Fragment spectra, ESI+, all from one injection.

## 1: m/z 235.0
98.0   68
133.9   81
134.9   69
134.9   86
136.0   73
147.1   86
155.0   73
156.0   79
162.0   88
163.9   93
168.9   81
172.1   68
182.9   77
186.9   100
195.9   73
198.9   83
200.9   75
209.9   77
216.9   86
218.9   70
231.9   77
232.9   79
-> Reads as inorganic or metal-containing ion. (p = 0.65). Retention time: 1.4 min.

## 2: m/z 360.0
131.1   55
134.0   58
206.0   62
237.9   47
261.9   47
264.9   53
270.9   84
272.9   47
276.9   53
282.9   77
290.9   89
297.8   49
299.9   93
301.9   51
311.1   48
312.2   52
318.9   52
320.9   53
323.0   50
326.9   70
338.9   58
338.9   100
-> Reads as inorganic or metal-containing ion. (p = 0.65). Retention time: 1.5 min.

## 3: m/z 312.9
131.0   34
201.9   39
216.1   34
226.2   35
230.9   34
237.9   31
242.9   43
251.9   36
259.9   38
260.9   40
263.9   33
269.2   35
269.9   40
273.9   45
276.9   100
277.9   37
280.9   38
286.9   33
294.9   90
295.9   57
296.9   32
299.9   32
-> Reads as inorganic or metal-containing ion. (p = 0.65). Retention time: 1.5 min.

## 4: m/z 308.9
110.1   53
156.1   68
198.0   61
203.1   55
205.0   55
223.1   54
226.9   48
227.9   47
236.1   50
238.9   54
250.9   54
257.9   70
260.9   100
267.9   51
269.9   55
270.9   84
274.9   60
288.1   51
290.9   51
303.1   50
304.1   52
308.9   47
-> Reads as inorganic or metal-containing ion. (p = 0.65). Retention time: 1.9 min.

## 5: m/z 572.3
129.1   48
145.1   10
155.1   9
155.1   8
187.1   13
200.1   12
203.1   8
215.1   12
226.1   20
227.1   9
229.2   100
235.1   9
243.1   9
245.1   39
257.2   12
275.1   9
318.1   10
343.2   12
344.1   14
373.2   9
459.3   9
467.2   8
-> C25H42N5O10+; most likely C25H41N5O10 as [M+H]+. No structure assigned. This scan alone may not settle the call. (p = 0.87). Retention time: 3.1 min.

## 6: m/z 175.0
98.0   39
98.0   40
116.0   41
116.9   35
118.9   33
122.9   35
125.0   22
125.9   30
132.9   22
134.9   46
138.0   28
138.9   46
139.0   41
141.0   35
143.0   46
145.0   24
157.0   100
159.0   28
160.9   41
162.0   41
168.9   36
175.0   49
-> Reads as inorganic or metal-containing ion. (p = 0.65). Retention time: 3.5 min.

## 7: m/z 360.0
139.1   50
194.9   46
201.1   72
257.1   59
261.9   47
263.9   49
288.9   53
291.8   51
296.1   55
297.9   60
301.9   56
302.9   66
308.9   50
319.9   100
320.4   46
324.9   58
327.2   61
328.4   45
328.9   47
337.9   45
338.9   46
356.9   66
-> Reads as inorganic or metal-containing ion. (p = 0.65). Retention time: 4.1 min.

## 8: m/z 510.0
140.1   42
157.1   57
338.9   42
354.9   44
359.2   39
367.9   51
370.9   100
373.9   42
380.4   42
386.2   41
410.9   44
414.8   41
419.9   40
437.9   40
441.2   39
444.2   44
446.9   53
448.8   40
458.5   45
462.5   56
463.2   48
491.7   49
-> Reads as inorganic or metal-containing ion. (p = 0.65). Retention time: 4.3 min.

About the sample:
Source: Homo sapiens
MS platform: maXis
Sample metadata: method: Bruker maXis qTOF, positive mode, LC-MS/MS; extract: ethyl acetate then methanol; clinical group: cystic fibrosis; material: sputum
Title: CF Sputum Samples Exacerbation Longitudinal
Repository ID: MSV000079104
